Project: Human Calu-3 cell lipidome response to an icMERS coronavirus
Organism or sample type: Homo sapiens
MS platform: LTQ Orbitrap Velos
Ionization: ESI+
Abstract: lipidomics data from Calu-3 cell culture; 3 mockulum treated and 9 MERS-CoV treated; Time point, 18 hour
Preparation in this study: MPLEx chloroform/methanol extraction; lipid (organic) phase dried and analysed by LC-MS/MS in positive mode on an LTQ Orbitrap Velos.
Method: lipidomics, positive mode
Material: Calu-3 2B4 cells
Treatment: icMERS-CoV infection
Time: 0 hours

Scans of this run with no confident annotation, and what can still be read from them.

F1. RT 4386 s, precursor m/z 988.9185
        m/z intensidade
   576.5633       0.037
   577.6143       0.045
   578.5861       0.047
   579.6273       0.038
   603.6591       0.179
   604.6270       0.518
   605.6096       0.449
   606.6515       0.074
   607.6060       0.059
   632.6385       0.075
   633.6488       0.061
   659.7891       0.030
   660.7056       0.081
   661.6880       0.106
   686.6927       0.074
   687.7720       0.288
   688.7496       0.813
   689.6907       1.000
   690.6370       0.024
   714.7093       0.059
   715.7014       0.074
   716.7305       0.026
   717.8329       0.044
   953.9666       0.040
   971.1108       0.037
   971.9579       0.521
Composition C63H120NO6+; not identified further. What was isolated is the M+2 isotope of that ion.

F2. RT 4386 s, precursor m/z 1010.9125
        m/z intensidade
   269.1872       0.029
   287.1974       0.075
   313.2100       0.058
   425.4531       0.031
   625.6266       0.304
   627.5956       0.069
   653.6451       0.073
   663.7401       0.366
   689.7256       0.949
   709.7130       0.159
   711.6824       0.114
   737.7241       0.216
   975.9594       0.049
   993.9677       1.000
Composition C65H120NO6+; not identified further. A better scan would help confirm this.

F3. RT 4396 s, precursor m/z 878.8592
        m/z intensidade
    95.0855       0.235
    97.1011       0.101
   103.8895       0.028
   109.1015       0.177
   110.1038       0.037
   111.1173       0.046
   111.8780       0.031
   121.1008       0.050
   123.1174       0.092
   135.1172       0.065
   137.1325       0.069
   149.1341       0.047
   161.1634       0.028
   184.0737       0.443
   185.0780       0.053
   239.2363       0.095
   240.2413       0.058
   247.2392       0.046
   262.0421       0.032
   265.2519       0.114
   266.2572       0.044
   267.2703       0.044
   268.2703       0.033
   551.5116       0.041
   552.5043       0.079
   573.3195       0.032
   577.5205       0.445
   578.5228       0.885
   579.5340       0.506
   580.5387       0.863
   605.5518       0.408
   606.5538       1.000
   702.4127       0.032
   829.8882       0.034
Small ions: 137.1325 C10H17+, 135.1172 C10H15+, 123.1174 C9H15+, 109.1015 C8H13+, 97.1011 C7H13+, 95.0855 C7H11+.

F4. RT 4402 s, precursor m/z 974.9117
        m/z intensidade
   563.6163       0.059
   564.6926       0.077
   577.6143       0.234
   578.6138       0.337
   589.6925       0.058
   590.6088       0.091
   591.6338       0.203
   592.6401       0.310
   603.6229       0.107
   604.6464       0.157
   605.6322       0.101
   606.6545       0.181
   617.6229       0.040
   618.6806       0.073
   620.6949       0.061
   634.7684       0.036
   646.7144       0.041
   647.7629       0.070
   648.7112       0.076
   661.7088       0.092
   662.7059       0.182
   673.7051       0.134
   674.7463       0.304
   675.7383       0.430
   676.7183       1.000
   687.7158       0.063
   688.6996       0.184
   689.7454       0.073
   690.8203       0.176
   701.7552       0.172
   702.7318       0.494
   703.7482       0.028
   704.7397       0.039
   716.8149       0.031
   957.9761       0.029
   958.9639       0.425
Tentative composition C62H120NO6+.

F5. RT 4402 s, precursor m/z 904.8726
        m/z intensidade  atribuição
    95.0855       0.137    C7H11+
    97.1011       0.071    C7H13+
   109.1012       0.113    C8H13+
   111.1170       0.047    C8H15+
   121.1012       0.075    C9H13+
   123.1171       0.057    C9H15+
   135.1174       0.063   C10H15+
   137.1328       0.035
   149.1324       0.025
   151.1489       0.022
   163.1484       0.024
   184.0737       0.234 C9H12O4+•
   247.2423       0.052   C18H31+
   265.2528       0.140  C18H33O+
   267.2691       0.035
   293.2857       0.029
   339.2901       0.027
   577.5198       0.185 C37H69O4+
   603.5353       0.441
   604.5369       0.028
   605.5514       1.000 C39H73O4+
   631.5675       0.191
Tentative composition C58H114NO5+. A better scan would help confirm this.

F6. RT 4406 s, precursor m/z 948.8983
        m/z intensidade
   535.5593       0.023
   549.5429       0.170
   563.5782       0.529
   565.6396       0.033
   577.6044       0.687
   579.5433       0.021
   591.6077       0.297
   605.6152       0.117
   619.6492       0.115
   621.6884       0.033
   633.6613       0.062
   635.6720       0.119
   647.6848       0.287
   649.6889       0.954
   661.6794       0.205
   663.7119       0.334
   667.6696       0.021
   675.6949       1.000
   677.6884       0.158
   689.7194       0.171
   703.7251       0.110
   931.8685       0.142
Composition C60H118NO6+; not identified further.

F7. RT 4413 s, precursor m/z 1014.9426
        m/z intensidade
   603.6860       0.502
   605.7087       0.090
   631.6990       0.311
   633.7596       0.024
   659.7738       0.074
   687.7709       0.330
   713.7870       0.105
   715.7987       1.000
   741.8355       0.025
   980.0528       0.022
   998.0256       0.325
Tentative composition C65H124NO6+. A better scan would help confirm this.

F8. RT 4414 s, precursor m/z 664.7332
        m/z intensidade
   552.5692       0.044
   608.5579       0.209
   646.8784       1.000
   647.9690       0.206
Reads as inorganic or metal-containing ion.

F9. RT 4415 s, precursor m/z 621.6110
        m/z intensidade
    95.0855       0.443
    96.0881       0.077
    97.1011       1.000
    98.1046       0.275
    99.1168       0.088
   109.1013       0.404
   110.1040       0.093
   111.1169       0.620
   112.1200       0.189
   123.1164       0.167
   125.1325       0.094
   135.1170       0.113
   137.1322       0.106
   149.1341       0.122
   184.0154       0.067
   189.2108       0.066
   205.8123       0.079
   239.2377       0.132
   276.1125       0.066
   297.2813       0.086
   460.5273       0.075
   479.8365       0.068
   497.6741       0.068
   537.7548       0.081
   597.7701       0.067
Candidate ion formulas, none certain: C43H77N2+ 0.10. Small ions: 137.1322 C10H17+, 135.1170 C10H15+, 125.1325 C9H17+, 123.1164 C9H15+, 111.1169 C8H15+, 109.1013 C8H13+, 99.1168 C7H15+, 97.1011 C7H13+, 95.0855 C7H11+.

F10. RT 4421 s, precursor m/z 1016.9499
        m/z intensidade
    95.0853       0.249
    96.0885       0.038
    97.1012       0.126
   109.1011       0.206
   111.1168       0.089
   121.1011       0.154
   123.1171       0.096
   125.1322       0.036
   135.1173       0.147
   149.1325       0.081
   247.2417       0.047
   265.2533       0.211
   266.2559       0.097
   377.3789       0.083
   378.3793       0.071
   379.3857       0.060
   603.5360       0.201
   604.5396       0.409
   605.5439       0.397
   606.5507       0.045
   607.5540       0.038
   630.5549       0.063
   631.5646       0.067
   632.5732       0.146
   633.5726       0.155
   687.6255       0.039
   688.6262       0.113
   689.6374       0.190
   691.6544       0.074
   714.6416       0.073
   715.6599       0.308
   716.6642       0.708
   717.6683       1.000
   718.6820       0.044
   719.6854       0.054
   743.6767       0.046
Tentative composition C65H124NO6+. What was isolated is the M+2 isotope of that ion.

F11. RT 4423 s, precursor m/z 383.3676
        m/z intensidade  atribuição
    95.0783       0.025
   109.0216       0.027
   121.0931       0.021
   123.0109       0.020
   135.0829       0.021
   149.0491       0.060
   161.1313       0.035
   163.0885       0.065
   175.0748       0.067
   177.0560       0.048
   189.1045       0.125
   193.1333       0.029
   203.0875       0.084
   205.1851       0.047
   207.2346       0.021
   215.2353       0.037
   217.1061       0.112
   219.1537       0.068
   229.1299       0.073
   231.2594       0.043
   233.1728       0.064
   243.2043       0.058
   245.2017       0.041
   247.2124       0.046
   257.1729       0.141
   259.2088       0.073
   271.2589       0.149
   273.2227       0.052
   285.2958       0.021
   287.2231       0.185
   299.2629       0.032
   301.2899       1.000 C22H37+ (C6H10 lost)
   313.2891       0.223 C23H37+ (C5H10 lost)
   327.2821       0.055
   365.3076       0.032
Tentative composition C28H47+.

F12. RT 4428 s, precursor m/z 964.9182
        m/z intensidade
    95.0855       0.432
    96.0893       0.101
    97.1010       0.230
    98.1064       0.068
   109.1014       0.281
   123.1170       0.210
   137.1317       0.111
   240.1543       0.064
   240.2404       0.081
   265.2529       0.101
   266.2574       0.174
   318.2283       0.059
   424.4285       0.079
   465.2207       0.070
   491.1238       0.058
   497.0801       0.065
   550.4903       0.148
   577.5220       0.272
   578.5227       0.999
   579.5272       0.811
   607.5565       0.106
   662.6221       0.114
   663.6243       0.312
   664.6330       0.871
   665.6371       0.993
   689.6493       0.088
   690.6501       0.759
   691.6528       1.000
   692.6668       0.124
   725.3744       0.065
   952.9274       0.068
Small ions: 123.1170 C9H15+, 109.1014 C8H13+, 97.1010 C7H13+, 95.0855 C7H11+.

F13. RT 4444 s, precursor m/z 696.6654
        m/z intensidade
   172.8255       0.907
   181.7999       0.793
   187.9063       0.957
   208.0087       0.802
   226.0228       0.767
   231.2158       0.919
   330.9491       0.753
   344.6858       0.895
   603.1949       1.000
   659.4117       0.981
Tentative composition C47H86NO2+. A better scan would help confirm this.

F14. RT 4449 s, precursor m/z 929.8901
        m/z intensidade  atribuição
    93.0700       0.098     C7H9+
    95.0854       0.425    C7H11+
    96.0663       0.067
    97.1011       0.834    C7H13+
   107.0848       0.060    C8H11+
   109.1012       0.306    C8H13+
   111.0805       0.114   C7H11O+
   111.1169       0.677    C8H15+
   121.1011       0.262    C9H13+
   123.1169       0.180    C9H15+
   125.1326       0.169    C9H17+
   135.1172       0.239   C10H15+
   137.1328       0.117   C10H17+
   139.1115       0.151   C9H15O+
   149.1327       0.185   C11H17+
   153.1276       0.183  C10H17O+
   163.1482       0.179   C12H19+
   165.1629       0.066
   167.1433       0.166  C11H19O+
   177.1644       0.183   C13H21+
   181.1593       0.099  C12H21O+
   191.1790       0.080   C14H23+
   195.1749       0.105  C13H23O+
   209.1927       0.062
   247.2433       0.294   C18H31+
   257.2478       1.000 C16H33O2+
   265.2529       0.279  C18H33O+
   285.2775       0.076
   369.9804       0.061
   377.6536       0.060
   577.5198       0.199 C37H69O4+
   647.6344       0.137 C43H83O3+
   659.3618       0.070
   673.6500       0.147 C45H85O3+
   692.7245       0.059
   929.8799       0.635
Ion C61H117O5+, likely [M+H]+ of C61H116O5; structure open.

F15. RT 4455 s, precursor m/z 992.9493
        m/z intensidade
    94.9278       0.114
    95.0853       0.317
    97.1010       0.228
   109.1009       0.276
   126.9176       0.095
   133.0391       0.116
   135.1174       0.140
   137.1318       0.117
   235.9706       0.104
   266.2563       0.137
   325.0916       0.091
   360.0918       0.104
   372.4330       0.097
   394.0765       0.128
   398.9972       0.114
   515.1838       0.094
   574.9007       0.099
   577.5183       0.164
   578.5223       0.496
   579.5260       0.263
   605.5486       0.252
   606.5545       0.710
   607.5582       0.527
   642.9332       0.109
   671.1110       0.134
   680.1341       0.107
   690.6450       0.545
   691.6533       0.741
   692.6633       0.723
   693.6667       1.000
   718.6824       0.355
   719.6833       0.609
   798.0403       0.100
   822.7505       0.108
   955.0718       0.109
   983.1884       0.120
Tentative composition C63H124NO6+. What was isolated is the M+2 isotope of that ion.

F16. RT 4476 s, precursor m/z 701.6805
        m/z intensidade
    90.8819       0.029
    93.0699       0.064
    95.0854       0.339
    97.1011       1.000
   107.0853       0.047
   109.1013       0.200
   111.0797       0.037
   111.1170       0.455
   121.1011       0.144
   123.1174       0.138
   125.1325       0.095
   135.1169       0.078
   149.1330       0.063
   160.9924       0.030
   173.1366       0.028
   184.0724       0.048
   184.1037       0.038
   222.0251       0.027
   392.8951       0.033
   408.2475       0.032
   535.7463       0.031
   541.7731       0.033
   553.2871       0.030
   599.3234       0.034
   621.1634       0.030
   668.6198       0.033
Candidate ion formulas, none certain: C47H89O3+ 0.85. Top candidate: [M+H]+ of C47H88O3. Assuming C47H89O3+: fragments: 149.1330 C11H17+, 135.1169 C10H15+, 125.1325 C9H17+, 123.1174 C9H15+, 121.1011 C9H13+, 111.1170 C8H15+, 109.1013 C8H13+, 107.0853 C8H11+, 97.1011 C7H13+, 95.0854 C7H11+, 93.0699 C7H9+.
